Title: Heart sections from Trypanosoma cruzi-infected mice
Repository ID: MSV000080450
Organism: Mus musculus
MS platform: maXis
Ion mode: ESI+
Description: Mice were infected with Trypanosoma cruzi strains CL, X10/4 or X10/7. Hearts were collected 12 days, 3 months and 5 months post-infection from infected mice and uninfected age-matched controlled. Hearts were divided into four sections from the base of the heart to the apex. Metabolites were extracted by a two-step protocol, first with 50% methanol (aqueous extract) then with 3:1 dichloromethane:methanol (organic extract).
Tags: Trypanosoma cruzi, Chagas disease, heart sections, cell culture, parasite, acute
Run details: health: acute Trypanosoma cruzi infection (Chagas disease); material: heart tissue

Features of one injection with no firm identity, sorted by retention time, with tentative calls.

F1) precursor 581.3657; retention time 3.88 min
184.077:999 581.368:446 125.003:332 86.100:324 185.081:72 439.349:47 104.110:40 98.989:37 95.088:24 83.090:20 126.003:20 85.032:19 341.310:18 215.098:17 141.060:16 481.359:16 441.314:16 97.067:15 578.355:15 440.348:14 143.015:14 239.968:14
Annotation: Tentatively the lipid PC 20:1;O (C28H54NO9P, [M+H]+). The selected precursor is its M+1 isotope peak.

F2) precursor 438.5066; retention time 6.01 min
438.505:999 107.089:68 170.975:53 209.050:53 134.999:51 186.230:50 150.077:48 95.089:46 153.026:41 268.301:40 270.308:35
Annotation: Best ion formula, uncertain: C30H64N+. A better scan would help confirm this.

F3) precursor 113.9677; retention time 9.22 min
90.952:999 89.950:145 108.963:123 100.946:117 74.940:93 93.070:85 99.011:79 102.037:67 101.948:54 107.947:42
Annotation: Reads as inorganic or metal-containing ion. A better scan would help confirm this.
